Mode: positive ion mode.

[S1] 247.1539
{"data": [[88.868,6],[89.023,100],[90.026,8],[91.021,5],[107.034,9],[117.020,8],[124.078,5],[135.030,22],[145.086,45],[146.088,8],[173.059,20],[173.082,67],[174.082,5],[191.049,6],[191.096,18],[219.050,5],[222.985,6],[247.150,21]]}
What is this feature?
Likely formula C12H22O5 ([M+H]+, ion C12H23O5+). A better scan would help confirm this. Retention 289 s.
Possible structures for C12H22O5 [M+H]+ (probability): dibutyl (s)-malate, CCCCOC(=O)CC(O)C(=O)OCCCC 17%; butyl 2-(2-butoxy-2-oxoethoxy)acetate, CCCCOC(=O)COCC(=O)OCCCC 5%; not listed 78%
Assigned peaks: m/z 173.082 C8H13O4+ loss of C4H10O; m/z 145.086 C7H13O3+ loss of C5H10O2; m/z 135.030 C4H7O5+ loss of C8H16; m/z 107.034 C3H7O4+ loss of C9H16O; m/z 89.023 C3H5O3+ loss of C9H18O2

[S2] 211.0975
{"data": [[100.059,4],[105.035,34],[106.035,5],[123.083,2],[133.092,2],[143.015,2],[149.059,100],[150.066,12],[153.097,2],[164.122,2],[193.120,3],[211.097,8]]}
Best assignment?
Likely 2-(2-Hydroxyethoxy)ethyl benzoate, O=C(OCCOCCO)c1ccccc1 (C11H14O4, [M+H]+). Class: Benzene and substituted derivatives. A better scan would help confirm this. Retention 296 s.
Possible structures for C11H14O4 [M+H]+ (probability): 2-(2-Hydroxyethoxy)ethyl benzoate, O=C(OCCOCCO)c1ccccc1 74%; not listed 26%
Assigned peaks: m/z 211.097 C11H15O4+ (precursor); m/z 149.059 C9H9O2+ (*CCOC(=O)c1ccccc1); m/z 105.035 C7H5O+ benzoyl

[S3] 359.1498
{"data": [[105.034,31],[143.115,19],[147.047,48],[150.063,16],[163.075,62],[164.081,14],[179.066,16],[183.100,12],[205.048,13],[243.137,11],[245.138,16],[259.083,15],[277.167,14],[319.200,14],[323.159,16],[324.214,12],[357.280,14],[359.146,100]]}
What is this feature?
Ion formula C20H23O6+; adduct and structure open. A better scan would help confirm this. Retention 302 s.

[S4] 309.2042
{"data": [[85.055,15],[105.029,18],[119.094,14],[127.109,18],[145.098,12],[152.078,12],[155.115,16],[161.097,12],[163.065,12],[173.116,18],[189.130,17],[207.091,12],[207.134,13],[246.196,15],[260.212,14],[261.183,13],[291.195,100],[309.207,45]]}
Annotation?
Ion formula probably C18H29O4+. A better scan would help confirm this. Retention 315 s.

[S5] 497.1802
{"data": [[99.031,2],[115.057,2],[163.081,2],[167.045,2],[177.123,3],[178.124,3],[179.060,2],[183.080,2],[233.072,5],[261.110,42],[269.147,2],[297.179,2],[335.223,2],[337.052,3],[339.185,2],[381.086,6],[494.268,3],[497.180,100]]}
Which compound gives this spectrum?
Likely formula C25H30O9 ([M+Na]+, ion C25H30NaO9+). A better scan would help confirm this. Retention 302 s.
Assigned peaks: m/z 497.180 C25H30NaO9+ (precursor); m/z 167.045 C10H8NaO+

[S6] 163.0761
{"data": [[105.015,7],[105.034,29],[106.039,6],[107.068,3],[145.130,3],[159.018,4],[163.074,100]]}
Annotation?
Likely formula C10H10O2 ([M+H]+, ion C10H11O2+). Retention 320 s.
Possible structures for C10H10O2 [M+H]+ (probability): Benzoylacetone, CC(=O)CC(=O)c1ccccc1 41%; Allyl benzoate, C=CCOC(=O)c1ccccc1 16%; not listed 43%
Assigned peaks: m/z 163.074 C10H11O2+ (precursor); m/z 105.034 C7H5O+ loss of C3H6O

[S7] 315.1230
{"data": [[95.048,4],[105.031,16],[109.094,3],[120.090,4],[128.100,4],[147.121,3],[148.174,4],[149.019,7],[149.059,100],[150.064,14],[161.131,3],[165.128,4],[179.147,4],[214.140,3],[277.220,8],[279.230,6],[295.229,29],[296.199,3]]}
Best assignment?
Likely Diethylene glycol dibenzoate, O=C(OCCOCCOC(=O)c1ccccc1)c1ccccc1 (C18H18O5, [M+H]+). A better scan would help confirm this. Retention 316 s.
Possible structures for C18H18O5 [M+H]+ (probability): Diethylene glycol dibenzoate, O=C(OCCOCCOC(=O)c1ccccc1)c1ccccc1 83%; not listed 17%
Assigned peaks: m/z 149.059 C9H9O2+ (*CCOC(=O)c1ccccc1)

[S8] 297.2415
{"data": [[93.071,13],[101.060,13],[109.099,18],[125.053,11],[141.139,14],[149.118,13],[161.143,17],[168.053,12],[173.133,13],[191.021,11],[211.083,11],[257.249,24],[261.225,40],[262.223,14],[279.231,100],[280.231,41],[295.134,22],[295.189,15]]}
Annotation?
Ion formula C18H33O3+; adduct and structure open. Some main peaks are unassigned, so the spectrum may be mixed. Retention 292 s.

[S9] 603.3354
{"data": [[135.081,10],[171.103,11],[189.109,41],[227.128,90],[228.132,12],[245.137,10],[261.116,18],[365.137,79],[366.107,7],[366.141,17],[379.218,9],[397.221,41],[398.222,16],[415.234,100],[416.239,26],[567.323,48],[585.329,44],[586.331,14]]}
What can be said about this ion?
Ion formula probably C30H51O12+. Retention 313 s.
Assigned peaks: m/z 585.329 C30H49O11+ loss of H2O; m/z 567.323 C30H47O10+ loss of 2 H2O; m/z 415.234 C21H35O8+ loss of C9H16O4; m/z 397.221 C21H33O7+; m/z 245.137 C12H21O5+; m/z 227.128 C12H19O4+; m/z 171.103 C9H15O3+; m/z 135.081 C9H11O+

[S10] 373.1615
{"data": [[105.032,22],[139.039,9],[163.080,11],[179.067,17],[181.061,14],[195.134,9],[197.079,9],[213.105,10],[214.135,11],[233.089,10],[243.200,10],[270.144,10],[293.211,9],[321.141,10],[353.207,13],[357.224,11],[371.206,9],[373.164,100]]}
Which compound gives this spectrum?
Ion formula probably C19H26NaO6+. Retention 316 s.

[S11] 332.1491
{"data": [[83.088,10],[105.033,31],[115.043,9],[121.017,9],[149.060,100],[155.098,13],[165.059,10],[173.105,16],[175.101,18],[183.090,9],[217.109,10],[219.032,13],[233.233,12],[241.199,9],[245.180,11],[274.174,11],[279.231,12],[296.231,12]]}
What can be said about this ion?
Ion formula probably C18H22NO5+. Retention 320 s.
Possible structures for C18H18O5 [M+NH4]+ (probability): Diethylene glycol dibenzoate, O=C(OCCOCCOC(=O)c1ccccc1)c1ccccc1 30%; not listed 70%
Assigned peaks: m/z 217.109 C10H17O5+ loss of C8H5N; m/z 149.060 C9H9O2+ loss of C9H13NO3; m/z 105.033 C7H5O+

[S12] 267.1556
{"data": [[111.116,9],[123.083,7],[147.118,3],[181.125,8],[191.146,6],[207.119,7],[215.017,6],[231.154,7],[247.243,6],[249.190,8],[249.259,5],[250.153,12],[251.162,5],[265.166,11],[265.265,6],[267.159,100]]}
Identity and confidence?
Ion formula probably C15H23O4+. A better scan would help confirm this. Retention 319 s.

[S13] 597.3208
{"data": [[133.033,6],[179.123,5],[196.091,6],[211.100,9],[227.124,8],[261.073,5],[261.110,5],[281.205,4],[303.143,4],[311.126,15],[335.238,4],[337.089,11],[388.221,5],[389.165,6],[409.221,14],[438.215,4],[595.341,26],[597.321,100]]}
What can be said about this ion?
Ion formula probably C29H50NaO11+. This ion alone may not settle the call. Retention 308 s.

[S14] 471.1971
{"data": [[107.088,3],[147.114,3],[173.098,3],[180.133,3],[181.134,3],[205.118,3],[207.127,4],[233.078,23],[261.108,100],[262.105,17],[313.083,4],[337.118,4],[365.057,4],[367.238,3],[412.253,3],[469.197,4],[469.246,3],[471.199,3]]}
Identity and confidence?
Likely formula C24H32O8 ([M+Na]+, ion C24H32NaO8+). A better scan would help confirm this. Retention 298 s.
Assigned peaks: m/z 471.199 C24H32NaO8+ (precursor); m/z 261.108 C13H18NaO4+; m/z 233.078 C11H14NaO4+

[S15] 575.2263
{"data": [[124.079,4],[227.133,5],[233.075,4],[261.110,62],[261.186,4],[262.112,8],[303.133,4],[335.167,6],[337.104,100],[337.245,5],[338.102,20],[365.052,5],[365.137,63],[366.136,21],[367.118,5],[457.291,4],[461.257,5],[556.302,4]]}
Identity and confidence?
Likely formula C31H36O9 ([M+Na]+, ion C31H36NaO9+). Retention 305 s.
Assigned peaks: m/z 303.133 C19H20NaO2+; m/z 261.186 C17H25O2+

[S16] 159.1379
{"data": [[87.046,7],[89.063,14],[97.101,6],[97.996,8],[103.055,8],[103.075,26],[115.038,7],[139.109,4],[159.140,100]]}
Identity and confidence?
Likely formula C9H18O2 ([M+H]+, ion C9H19O2+). Retention 303 s.

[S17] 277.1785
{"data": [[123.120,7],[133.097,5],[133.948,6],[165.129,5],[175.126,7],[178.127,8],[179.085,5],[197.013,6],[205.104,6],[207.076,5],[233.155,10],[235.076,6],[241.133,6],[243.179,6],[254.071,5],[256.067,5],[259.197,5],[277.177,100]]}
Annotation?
Ion formula probably C15H26NaO3+. A better scan would help confirm this. Retention 286 s.

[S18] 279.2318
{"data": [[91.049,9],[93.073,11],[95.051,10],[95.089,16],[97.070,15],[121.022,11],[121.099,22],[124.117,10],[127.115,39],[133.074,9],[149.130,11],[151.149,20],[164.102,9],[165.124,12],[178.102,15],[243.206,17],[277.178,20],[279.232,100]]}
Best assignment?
Ion formula C18H31O2+; adduct and structure open. A better scan would help confirm this. Retention 295 s.

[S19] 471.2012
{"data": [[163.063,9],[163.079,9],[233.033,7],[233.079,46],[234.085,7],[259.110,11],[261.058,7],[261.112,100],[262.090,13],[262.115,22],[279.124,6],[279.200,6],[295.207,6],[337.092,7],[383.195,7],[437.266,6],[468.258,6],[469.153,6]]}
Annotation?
Likely formula C24H32O8 ([M+Na]+, ion C24H32NaO8+). A better scan would help confirm this. Retention 320 s.
Assigned peaks: m/z 295.207 C21H27O+ loss of C3H5NaO7; m/z 279.124 C15H19O5+ loss of C9H13NaO3

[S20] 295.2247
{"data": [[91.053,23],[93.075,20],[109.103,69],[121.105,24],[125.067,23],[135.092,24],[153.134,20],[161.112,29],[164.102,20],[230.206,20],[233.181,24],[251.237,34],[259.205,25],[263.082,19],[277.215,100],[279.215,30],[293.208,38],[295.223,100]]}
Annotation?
Ion formula probably C18H31O3+. Some main peaks are unassigned, so the spectrum may be mixed. Retention 320 s.

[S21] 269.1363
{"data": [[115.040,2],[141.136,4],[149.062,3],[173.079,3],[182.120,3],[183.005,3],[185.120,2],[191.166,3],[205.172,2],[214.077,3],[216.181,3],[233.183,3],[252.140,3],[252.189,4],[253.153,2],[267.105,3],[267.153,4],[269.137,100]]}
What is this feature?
Ion formula C12H22NaO5+; adduct and structure open. This ion alone may not settle the call. Retention 293 s.

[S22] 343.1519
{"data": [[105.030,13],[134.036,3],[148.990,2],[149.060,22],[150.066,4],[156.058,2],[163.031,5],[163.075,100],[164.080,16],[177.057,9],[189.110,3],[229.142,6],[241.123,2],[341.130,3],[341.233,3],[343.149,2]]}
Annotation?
[M+H]+ of C20H22O5; a weak lead is Di(propylene glycol) dibenzoate, CC(COCC(C)OC(=O)c1ccccc1)OC(=O)c1ccccc1 or something close to it. A better scan would help confirm this. Retention 307 s.
Possible structures for C20H22O5 [M+H]+ (probability): Di(propylene glycol) dibenzoate, CC(COCC(C)OC(=O)c1ccccc1)OC(=O)c1ccccc1 35%; not listed 65%
Assigned peaks: m/z 163.075 C10H11O2+ loss of C10H12O3; m/z 149.060 C9H9O2+ loss of C11H14O3

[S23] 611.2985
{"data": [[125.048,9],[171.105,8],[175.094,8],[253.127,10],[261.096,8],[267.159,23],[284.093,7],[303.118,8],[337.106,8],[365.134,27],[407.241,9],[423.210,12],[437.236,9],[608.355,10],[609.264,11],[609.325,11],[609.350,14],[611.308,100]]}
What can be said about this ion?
Ion formula probably C29H48NaO12+. This ion alone may not settle the call. Retention 303 s.

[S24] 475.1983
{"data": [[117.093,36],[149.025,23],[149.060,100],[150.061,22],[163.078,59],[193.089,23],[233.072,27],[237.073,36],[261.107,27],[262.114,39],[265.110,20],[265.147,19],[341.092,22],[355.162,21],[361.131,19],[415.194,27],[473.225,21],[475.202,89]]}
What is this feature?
Ion formula probably C25H31O9+. This ion alone may not settle the call. Some main peaks are unassigned, so the spectrum may be mixed. Retention 306 s.

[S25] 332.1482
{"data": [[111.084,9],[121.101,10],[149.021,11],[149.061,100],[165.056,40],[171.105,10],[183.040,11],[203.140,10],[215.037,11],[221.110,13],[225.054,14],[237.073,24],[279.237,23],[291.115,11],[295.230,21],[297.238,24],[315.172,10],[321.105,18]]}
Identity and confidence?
Ion formula probably C18H22NO5+. Retention 291 s.

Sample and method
Organism: Homo sapiens
Mass spectrometer: maXis
Preparation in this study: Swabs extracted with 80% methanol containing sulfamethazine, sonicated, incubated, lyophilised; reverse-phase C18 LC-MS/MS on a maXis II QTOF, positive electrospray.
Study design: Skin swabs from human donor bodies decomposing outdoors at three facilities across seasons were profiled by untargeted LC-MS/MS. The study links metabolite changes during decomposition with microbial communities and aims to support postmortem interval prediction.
Sample: method: reverse phase C18, positive ESI, maXis II; material: skin swab; treatment: decomposition of donor body outdoors; clinical group: deceased; extract: 80% methanol
Project: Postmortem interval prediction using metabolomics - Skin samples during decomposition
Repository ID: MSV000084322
